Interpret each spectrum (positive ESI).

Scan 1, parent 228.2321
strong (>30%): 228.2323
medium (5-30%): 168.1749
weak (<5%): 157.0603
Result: Composition C14H30NO+; not identified further. A better scan would help confirm this. It comes off at 16.8 min. Collision energy 21.
Assigned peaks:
  m/z 228.2323 C14H30NO+ precursor
  m/z 168.1749 C11H22N+ loss of C3H8O

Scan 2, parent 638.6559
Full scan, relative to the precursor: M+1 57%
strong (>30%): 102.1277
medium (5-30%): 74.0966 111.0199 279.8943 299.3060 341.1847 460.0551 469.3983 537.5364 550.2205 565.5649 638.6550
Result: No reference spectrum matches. Candidate ion formulas, none certain: C40H84N3O2+ (score 0.47, explains 61%). It comes off at 16.8 min. Collision energy 21.

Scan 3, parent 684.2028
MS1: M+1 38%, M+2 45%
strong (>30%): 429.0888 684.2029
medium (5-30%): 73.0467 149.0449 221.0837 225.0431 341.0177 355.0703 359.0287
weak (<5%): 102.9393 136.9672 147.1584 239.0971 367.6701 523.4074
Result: Likely siloxane background ion. It comes off at 16.7 min. Collision energy 21.

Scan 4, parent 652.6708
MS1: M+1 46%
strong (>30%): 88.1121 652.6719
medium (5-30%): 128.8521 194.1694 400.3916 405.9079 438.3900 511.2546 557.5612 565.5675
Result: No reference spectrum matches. Candidate ion formulas, none certain: C41H86N3O2+ (score 0.21, explains 43%). It comes off at 16.7 min. Collision energy 21.

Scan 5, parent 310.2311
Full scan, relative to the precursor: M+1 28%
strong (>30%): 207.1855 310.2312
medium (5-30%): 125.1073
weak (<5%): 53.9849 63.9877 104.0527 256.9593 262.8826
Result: Tentatively N,N'-dicyclohexylthiomorpholine-4-carboximidamide, C1CCC(N=C(NC2CCCCC2)N2CCSCC2)CC1 (C17H31N3S, [M+H]+). It comes off at 16.7 min. Collision energy 21.
Candidates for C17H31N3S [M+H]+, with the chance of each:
  N,N'-dicyclohexylthiomorpholine-4-carboximidamide, C1CCC(N=C(NC2CCCCC2)N2CCSCC2)CC1, p=57%
  something else, p=43%
Assigned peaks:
  m/z 310.2312 C17H32N3S+ precursor
  m/z 207.1855 C13H23N2+ loss of C4H9NS
  m/z 125.1073 C7H13N2+ loss of C10H19NS

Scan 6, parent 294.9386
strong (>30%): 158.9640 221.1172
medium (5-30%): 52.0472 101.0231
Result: Likely salt cluster ion: C4O4F6Na3+. A better scan would help confirm this. It comes off at 16.7 min. Collision energy 21.

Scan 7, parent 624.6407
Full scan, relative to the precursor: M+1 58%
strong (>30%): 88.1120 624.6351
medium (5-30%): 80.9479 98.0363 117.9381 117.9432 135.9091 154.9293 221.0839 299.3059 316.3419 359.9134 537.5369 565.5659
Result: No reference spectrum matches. Candidate ion formulas, none certain: C39H82N3O2+ (score 0.22, explains 51%). Precursor loses C3H9N to 565.5659. It comes off at 16.7 min. Collision energy 21.

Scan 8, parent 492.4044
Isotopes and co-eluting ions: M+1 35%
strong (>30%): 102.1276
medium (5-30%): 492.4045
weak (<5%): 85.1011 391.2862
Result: Tentatively CCCCCCNC(=O)CCC(C)C1CCC2C3C(O)CC4CC(O)CCC4(C)C3CC(O)C12C (C30H53NO4, [M+H]+). It comes off at 16.7 min. Collision energy 21.
Candidates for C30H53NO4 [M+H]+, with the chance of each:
  CCCCCCNC(=O)CCC(C)C1CCC2C3C(O)CC4CC(O)CCC4(C)C3CC(O)C12C, p=51%
  CCCCCCNC(=O)CCC(C)C1CCC2C3C(O)C(O)C4CC(O)CCC4(C)C3CCC12C (in silico), p=4%
  something else, p=45%
Assigned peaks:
  m/z 492.4045 C30H54NO4+ precursor
  m/z 102.1276 C6H16N+
  m/z 85.1011 C6H13+

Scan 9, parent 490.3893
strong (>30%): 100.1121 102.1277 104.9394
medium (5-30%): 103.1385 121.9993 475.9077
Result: Tentative composition C30H52NO4+. A better scan would help confirm this. It comes off at 16.7 min. Collision energy 21.
Assigned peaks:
  m/z 102.1277 C6H16N+
  m/z 100.1121 C6H14N+

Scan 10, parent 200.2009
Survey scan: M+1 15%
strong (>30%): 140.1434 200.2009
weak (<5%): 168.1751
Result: C12H26NO+; most likely C12H25NO as [M+H]+. No structure assigned. It comes off at 16.7 min. Collision energy 21.
Assigned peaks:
  m/z 200.2009 C12H26NO+ precursor
  m/z 140.1434 C9H18N+ loss of C3H8O

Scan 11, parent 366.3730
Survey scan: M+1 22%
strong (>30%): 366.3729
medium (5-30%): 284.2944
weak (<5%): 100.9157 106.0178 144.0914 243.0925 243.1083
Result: Tentative composition C24H48NO+. It comes off at 16.7 min. Collision energy 21.
Candidates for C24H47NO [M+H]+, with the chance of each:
  N-cyclohexyloctadecanamide, CCCCCCCCCCCCCCCCCC(=O)NC1CCCCC1, p=11%
  something else, p=89%
Assigned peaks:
  m/z 366.3729 C24H48NO+ precursor
  m/z 284.2944 C18H38NO+ loss of C6H10

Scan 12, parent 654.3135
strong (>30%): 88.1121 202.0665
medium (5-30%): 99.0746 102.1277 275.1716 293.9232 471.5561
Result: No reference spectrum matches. No confident formula. It comes off at 16.7 min. Collision energy 21.

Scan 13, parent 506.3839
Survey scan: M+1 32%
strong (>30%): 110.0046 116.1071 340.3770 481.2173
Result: Composition C30H52NO5+; not identified further. It comes off at 16.8 min. Collision energy 21.

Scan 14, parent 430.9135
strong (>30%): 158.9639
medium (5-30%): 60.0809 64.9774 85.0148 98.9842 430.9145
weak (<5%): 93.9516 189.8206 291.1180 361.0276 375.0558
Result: Likely inorganic or metal-containing ion. A better scan would help confirm this. It comes off at 16.7 min. Collision energy 21.

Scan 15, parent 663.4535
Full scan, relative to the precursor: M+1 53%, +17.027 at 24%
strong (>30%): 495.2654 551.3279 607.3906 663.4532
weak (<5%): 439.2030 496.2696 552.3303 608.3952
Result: [M+H]+ of C42H63O4P, probably Tris(2,4-di-tert-butylphenyl)phosphate, CC(C)(C)c1ccc(OP(=O)(Oc2ccc(C(C)(C)C)cc2C(C)(C)C)Oc2ccc(C(C)(C)C)cc2C(C)(C)C)c(C(C)(C)C)c1. Class: Organic phosphoric acids and derivatives. It comes off at 16.7 min. Collision energy 21.
Candidates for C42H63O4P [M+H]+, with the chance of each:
  Tris(2,4-di-tert-butylphenyl)phosphate, CC(C)(C)c1ccc(OP(=O)(Oc2ccc(C(C)(C)C)cc2C(C)(C)C)Oc2ccc(C(C)(C)C)cc2C(C)(C)C)c(C(C)(C)C)c1, p=81%
  something else, p=19%
Assigned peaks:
  m/z 663.4532 C42H64O4P+ precursor
  m/z 607.3906 C38H56O4P+ loss of C4H8
  m/z 551.3279 C34H48O4P+ loss of C8H16
  m/z 495.2654 C30H40O4P+ loss of C12H24
  m/z 439.2030 C26H32O4P+

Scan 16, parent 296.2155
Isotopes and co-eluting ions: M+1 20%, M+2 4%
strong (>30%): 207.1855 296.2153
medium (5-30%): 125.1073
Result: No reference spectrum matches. Candidate ion formulas, none certain: C16H30N3S+ (score 0.89, explains 80%). The first would be C16H29N3S as [M+H]+. If C16H30N3S+: fragments: 207.1855 C13H23N2+, 125.1073 C7H13N2+. It comes off at 16.7 min. Collision energy 21.

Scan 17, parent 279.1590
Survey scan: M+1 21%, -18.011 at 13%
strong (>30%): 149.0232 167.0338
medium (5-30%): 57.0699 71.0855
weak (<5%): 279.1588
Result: Tentatively MEHP, CCCCC(CC)COC(=O)c1ccccc1C(=O)O (C16H22O4, [M+H]+). Class: Benzene and substituted derivatives. It comes off at 16.7 min. Collision energy 21.
Candidates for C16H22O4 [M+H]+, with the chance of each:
  MEHP, CCCCC(CC)COC(=O)c1ccccc1C(=O)O, p=67%
  Octyl hydrogen phthalate, CCCCCCCCOC(=O)c1ccccc1C(=O)O, p=4%
  something else, p=29%
Assigned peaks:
  m/z 279.1588 C16H23O4+ precursor
  m/z 167.0338 C8H7O4+ loss of C8H16
  m/z 149.0232 C8H5O3+ loss of C8H18O
  m/z 71.0855 C5H11+
  m/z 57.0699 C4H9+

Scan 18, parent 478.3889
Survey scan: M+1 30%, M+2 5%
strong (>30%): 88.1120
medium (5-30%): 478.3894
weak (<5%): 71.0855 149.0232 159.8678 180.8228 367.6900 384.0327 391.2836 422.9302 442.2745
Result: Tentative composition C29H52NO4+. It comes off at 16.7 min. Collision energy 21.
Assigned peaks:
  m/z 478.3894 C29H52NO4+ precursor
  m/z 88.1120 C5H14N+
  m/z 71.0855 C5H11+

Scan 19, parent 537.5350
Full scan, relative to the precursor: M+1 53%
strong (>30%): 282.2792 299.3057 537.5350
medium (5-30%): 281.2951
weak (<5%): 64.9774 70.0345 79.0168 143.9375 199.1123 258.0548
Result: Likely N-[2-(hexadecanoylamino)ethyl]hexadecanamide, CCCCCCCCCCCCCCCC(=O)NCCNC(=O)CCCCCCCCCCCCCCC or a close isomer (C34H68N2O2, [M+H]+). Class: Fatty Acyls. It comes off at 16.7 min. Collision energy 21.
Candidates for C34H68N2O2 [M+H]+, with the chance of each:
  N-[2-(hexadecanoylamino)ethyl]hexadecanamide, CCCCCCCCCCCCCCCC(=O)NCCNC(=O)CCCCCCCCCCCCCCC, p=71%
  2-hexyl-N-[2-(2-hexyldecanoylamino)ethyl]decanamide, CCCCCCCCC(CCCCCC)C(=O)NCCNC(=O)C(CCCCCC)CCCCCCCC, p=4%
  something else, p=25%
Assigned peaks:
  m/z 537.5350 C34H69N2O2+ precursor
  m/z 299.3057 C18H39N2O+
  m/z 282.2792 C18H36NO+
  m/z 281.2951 C18H37N2+
  m/z 79.0168 C5H3O+

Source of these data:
Organism: Homo sapiens; human cytomegalovirus
Acquired on: Thermo Orbitrap Exploris 240
Sample: time: 72 hours post infection; material: cultured primary fibroblast cells; strain: primary human foreskin fibroblasts (HFF); treatment: HCMV infection with vehicle (water); method: positive mode, reversed phase C18; sample source: Primary human fibroblast cells (HFF)
Study: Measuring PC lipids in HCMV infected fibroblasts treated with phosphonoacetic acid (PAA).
